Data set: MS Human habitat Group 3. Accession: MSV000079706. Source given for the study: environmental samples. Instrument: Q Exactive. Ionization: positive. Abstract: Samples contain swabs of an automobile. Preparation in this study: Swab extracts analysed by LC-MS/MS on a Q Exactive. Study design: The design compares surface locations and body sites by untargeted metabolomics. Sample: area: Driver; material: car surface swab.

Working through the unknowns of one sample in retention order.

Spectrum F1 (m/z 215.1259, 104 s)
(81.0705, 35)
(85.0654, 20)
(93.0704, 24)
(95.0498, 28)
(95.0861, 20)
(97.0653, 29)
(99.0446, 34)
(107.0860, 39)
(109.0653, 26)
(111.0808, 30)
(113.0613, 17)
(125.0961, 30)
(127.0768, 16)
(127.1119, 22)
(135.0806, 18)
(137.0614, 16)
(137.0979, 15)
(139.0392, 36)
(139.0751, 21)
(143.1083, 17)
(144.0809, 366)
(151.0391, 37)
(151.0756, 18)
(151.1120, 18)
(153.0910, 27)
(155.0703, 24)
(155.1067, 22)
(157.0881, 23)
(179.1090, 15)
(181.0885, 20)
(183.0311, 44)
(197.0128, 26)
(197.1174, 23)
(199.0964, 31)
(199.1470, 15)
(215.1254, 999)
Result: Small ions: 155.1067 C9H15O2+, 155.0703 C8H11O3+, 125.0961 C8H13O+.

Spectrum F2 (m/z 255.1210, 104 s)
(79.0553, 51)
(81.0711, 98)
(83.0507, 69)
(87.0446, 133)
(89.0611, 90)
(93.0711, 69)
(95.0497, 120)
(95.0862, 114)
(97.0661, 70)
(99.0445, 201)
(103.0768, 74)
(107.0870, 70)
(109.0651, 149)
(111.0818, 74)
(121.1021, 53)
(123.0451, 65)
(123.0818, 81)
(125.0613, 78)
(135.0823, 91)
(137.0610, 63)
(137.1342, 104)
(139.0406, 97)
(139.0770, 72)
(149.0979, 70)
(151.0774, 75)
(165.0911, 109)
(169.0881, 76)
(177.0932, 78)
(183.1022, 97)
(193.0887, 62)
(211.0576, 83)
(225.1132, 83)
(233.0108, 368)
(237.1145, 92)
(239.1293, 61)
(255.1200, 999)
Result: Small ions: 99.0445 C5H7O2+, 95.0862 C7H11+, 87.0446 C4H7O2+.

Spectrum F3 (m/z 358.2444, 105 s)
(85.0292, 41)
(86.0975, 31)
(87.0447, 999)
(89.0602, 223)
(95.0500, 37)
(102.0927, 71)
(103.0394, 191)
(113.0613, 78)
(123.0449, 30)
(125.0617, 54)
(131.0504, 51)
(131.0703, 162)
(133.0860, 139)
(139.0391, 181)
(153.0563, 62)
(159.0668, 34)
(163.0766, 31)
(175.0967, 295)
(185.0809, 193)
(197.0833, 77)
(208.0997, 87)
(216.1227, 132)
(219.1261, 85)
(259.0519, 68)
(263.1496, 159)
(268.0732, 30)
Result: Small ions: 139.0391 C7H7O3+, 133.0860 C6H13O3+, 131.0703 C6H11O3+, 103.0394 C4H7O3+, 89.0602 C4H9O2+, 87.0447 C4H7O2+.

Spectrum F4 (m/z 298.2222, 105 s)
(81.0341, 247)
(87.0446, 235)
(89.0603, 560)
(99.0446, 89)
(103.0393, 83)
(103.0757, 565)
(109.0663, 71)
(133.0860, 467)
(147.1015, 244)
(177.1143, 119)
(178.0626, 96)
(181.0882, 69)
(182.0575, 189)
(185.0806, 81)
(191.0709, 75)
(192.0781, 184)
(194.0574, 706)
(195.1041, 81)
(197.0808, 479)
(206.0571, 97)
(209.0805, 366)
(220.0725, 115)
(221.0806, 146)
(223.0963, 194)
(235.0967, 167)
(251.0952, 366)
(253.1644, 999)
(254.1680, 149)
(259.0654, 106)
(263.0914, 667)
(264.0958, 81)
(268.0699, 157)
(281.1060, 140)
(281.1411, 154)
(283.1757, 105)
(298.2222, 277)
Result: Composition C13H32NO6+; not identified further. A better scan would help confirm this. Much of the strong signal is not assigned to this ion.

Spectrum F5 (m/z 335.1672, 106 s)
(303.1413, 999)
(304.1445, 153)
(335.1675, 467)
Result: Candidate ion formulas, none certain: C19H27O3S+, score 0.36. Precursor loses CH4O to 303.1413.

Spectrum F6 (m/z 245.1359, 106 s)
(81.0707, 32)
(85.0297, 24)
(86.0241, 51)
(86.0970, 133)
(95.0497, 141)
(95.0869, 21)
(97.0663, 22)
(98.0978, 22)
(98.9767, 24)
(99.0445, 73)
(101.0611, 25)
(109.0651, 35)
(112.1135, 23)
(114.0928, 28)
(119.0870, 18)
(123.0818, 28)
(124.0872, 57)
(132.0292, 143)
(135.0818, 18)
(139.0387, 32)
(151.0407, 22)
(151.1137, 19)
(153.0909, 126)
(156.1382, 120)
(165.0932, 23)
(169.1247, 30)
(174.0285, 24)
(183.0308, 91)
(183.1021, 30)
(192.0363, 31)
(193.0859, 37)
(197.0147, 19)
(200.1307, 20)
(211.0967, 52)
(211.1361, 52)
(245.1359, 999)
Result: Small ions: 124.0872 C6H10N3+, 86.0970 C5H12N+.

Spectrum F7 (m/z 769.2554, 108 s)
(123.0443, 515) (C7H7O2+)
(124.0475, 38)
(139.0390, 999) (C7H7O3+)
(140.0423, 78)
(147.0441, 123) (C9H7O2+)
(151.0392, 38)
(153.0547, 49) (C8H9O3+)
(165.0546, 219) (C9H9O3+)
(185.0809, 401) (C9H13O4+)
(186.0843, 39)
(207.0651, 74) (C11H11O4+)
(209.0807, 35)
(273.0750, 31)
(291.0861, 415) (C15H15O6+)
(292.0896, 78)
(397.1458, 53)
Result: Ion formula probably C35H45O19+.

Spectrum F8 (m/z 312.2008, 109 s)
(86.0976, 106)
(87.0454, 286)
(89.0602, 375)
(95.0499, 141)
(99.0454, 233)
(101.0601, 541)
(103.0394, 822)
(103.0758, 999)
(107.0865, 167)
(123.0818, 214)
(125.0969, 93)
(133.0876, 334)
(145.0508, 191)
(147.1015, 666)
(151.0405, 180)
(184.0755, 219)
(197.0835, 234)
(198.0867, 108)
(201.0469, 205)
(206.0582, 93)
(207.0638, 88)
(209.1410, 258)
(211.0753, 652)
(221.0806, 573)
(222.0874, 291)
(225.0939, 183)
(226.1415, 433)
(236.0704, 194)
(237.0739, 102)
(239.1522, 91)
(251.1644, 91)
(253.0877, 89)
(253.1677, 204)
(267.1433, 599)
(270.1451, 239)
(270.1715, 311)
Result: Ion formula probably C13H30NO7+. A better scan would help confirm this.

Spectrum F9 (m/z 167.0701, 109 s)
(79.0548, 86) (C6H7+ loss of C3H4O3)
(81.0341, 34) (C5H5O+ loss of C4H6O2)
(81.0705, 109) (C6H9+ loss of C3H2O3)
(84.9603, 363)
(93.0340, 47) (C6H5O+ loss of C3H6O2)
(93.0704, 77) (C7H9+ loss of C2H2O3)
(95.0497, 41) (C6H7O+ loss of C3H4O2)
(95.0860, 103) (C7H11+ loss of C2O3)
(97.0654, 44) (C6H9O+ loss of C3H2O2)
(99.0444, 40) (C5H7O2+ loss of C4H4O)
(102.9707, 76)
(105.0703, 50) (C8H9+ loss of CH2O3)
(107.0496, 47) (C7H7O+ loss of C2H4O2)
(107.0859, 169)
(109.0288, 114) (C6H5O2+ loss of C3H6O)
(109.0651, 262) (C7H9O+ loss of C2H2O2)
(111.0444, 360) (C6H7O2+ loss of C3H4O)
(111.0807, 41) (C7H11O+ loss of C2O2)
(116.9665, 52)
(120.9810, 35)
(121.0650, 47) (C8H9O+ loss of CH2O2)
(121.1014, 131)
(123.0444, 94) (C7H7O2+ loss of C2H4O)
(123.0806, 156) (C8H11O+ loss of CO2)
(125.0600, 172) (C7H9O2+ loss of C2H2O)
(126.0311, 67) (C6H6O3+•)
(127.0754, 59)
(131.0858, 38)
(139.0755, 41) (C8H11O2+ loss of CO)
(139.9822, 43)
(141.0546, 336) (C7H9O3+ loss of C2H2)
(141.0910, 108)
(149.0961, 85)
(151.0391, 78) (C8H7O3+ loss of CH4)
(151.0755, 61)
(167.0703, 999) (C9H11O3+ (precursor))
Result: Composition C9H11O3+; not identified further.

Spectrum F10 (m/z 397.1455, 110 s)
(86.0975, 11)
(89.0610, 23)
(97.0295, 10)
(104.1075, 53)
(111.0217, 10)
(115.0400, 10)
(121.0658, 10)
(123.0451, 10)
(167.0703, 311) (C9H11O3+)
(168.0754, 15)
(177.0673, 40)
(184.0735, 63) (C9H12O4+•)
(185.0448, 31) (C8H9O5+)
(185.0810, 38) (C9H13O4+)
(191.0717, 9)
(234.0863, 98) (C11H15NaO4+•)
(235.0940, 131) (C11H16NaO4+)
(236.1006, 23)
(287.0854, 12)
(333.1375, 12)
(345.1365, 12)
(367.1393, 9)
(397.1459, 999) (C17H26NaO9+ (precursor))
Result: C17H26NaO9+; most likely C17H26O9 as [M+Na]+. No structure assigned.
Chance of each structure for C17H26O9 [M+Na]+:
  25% Dihydrosyringin, COc1cc(CCCO)cc(OC)c1OC1OC(CO)C(O)C(O)C1O
  75% none of these

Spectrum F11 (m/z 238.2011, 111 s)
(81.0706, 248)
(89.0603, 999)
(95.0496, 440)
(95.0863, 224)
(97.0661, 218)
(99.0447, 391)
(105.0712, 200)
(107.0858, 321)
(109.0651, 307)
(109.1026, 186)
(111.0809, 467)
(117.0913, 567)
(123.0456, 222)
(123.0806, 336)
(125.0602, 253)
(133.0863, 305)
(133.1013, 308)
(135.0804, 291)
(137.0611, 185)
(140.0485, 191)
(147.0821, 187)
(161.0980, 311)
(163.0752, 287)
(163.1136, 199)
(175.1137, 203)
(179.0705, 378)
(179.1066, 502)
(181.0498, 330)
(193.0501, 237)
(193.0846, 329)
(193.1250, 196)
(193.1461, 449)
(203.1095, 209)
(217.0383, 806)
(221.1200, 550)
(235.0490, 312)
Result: Ion formula probably C11H28NO4+. A better scan would help confirm this. Much of the strong signal is not assigned to this ion.

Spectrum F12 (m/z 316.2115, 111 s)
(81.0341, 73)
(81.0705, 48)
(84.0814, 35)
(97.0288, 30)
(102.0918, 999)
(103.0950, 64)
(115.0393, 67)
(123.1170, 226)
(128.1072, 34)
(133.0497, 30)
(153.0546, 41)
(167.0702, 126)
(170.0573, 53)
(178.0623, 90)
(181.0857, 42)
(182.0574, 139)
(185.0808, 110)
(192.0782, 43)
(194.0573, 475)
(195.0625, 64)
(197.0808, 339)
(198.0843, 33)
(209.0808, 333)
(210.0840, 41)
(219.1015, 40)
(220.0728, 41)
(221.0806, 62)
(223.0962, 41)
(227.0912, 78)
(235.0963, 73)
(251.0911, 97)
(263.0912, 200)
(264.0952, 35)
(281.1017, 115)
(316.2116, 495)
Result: Composition C16H30NO5+; not identified further. A better scan would help confirm this.

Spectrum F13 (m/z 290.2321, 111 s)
(81.0705, 54) (C6H9+)
(96.0813, 35)
(98.0968, 127) (C6H12N+)
(114.0916, 146) (C6H12NO+)
(123.0442, 214) (C7H7O2+)
(138.1277, 67) (C9H16N+)
(139.0389, 422)
(140.0423, 33)
(147.0440, 73)
(156.1383, 999) (C9H18NO+)
(157.1417, 123)
(165.0545, 74)
(201.1120, 45)
(207.0652, 40)
(272.2218, 35)
(290.2322, 574) (C15H32NO4+ (precursor))
Result: Ion formula probably C15H32NO4+.

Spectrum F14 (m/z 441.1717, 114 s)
(85.0297, 20)
(87.0451, 5) (C4H7O2+)
(89.0601, 46) (C4H9O2+)
(95.0114, 6) (C3H4NaO2+)
(102.0927, 6)
(113.0224, 17) (C5H5O3+)
(113.0360, 29)
(117.0185, 116) (C4H5O4+)
(123.0453, 6)
(133.0876, 22)
(167.0719, 5)
(177.1139, 6)
(185.0443, 20) (C8H9O5+)
(185.0826, 12)
(203.0554, 6) (C8H11O6+)
(204.0785, 23) (C12H12O3+•)
(221.0831, 5)
(249.0983, 5)
(259.0827, 15)
(263.0945, 13)
(279.1248, 14)
(293.1053, 5)
(441.1723, 999) (C19H30NaO10+ (precursor))
Result: Ion formula probably C19H30NaO10+.
Chance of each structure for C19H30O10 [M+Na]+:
  7% COc1cc(CCCO)ccc1OC(CO)COC1OC(CO)C(O)C(O)C1O
  4% CCC(O)c1ccc(OC(CO)COC2OC(CO)C(O)C(O)C2O)c(OC)c1
  89% none of these

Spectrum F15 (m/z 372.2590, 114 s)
(76.0512, 370)
(87.0446, 365) (C4H7O2+)
(89.0602, 999) (C4H9O2+)
(90.0635, 61)
(103.0394, 561) (C4H7O3+)
(103.0757, 64) (C5H11O2+)
(123.0456, 32)
(131.0705, 100) (C6H11O3+)
(133.0860, 883) (C6H13O3+)
(134.0892, 81)
(147.0653, 113) (C6H11O4+)
(153.0549, 47) (C8H9O3+)
(175.0988, 33)
(177.1122, 277) (C8H17O4+)
(185.0805, 91) (C9H13O4+)
(191.0915, 50) (C8H15O5+)
(197.0839, 33)
(201.0461, 40)
(221.1385, 50)
(235.0943, 51)
(235.1206, 52)
(239.1481, 51) (C10H23O6+)
(255.1809, 52)
(279.1429, 52)
(283.1748, 61) (C12H27O7+ loss of C4H11NO)
(298.1866, 50) (C12H28NO7+ loss of C4H10O)
(309.1587, 53)
(327.1656, 35)
(327.2011, 757) (C14H31O8+ loss of C2H7N)
(328.1224, 30)
(328.2041, 157)
(355.1670, 40)
(372.2590, 113) (C16H38NO8+ (precursor))
Result: C16H38NO8+; most likely C16H34O8 as [M+NH4]+. No structure assigned.
Chance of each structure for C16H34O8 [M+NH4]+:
  13% CCOCCOCCOCCOCCOCCOCCOCCO
  87% none of these

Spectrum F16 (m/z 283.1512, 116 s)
(81.0704, 24) (C6H9+)
(89.0239, 52) (C3H5O3+)
(89.0603, 121) (C4H9O2+)
(93.0705, 30) (C7H9+)
(95.0496, 56) (C6H7O+)
(95.0861, 22) (C7H11+)
(97.0653, 25) (C6H9O+)
(99.0445, 109) (C5H7O2+)
(101.0602, 34) (C5H9O2+)
(103.0757, 47) (C5H11O2+)
(107.0860, 25) (C8H11+)
(109.0650, 46) (C7H9O+)
(111.0808, 27) (C7H11O+)
(119.0860, 25) (C9H11+)
(121.0287, 23) (C7H5O2+)
(123.0807, 30) (C8H11O+)
(125.0600, 27) (C7H9O2+)
(127.0755, 22) (C7H11O2+)
(133.0860, 67) (C6H13O3+)
(145.1028, 23)
(149.0962, 27) (C10H13O+)
(165.0908, 34) (C10H13O2+)
(167.1069, 29) (C10H15O2+)
(177.1144, 32)
(183.1037, 29)
(187.1116, 25) (C13H15O+ loss of H9NaO4)
(189.0936, 28)
(197.0812, 32)
(205.1222, 37) (C13H17O2+ loss of H7NaO3)
(207.1016, 31)
(209.1197, 25)
(225.1135, 48)
(247.1321, 45)
(265.1420, 224) (C13H22NaO4+ loss of H2O)
(266.1455, 49)
(283.1512, 999) (C13H24NaO5+ (precursor))
Result: C13H24NaO5+; most likely C13H24O5 as [M+Na]+. No structure assigned. A better scan would help confirm this.
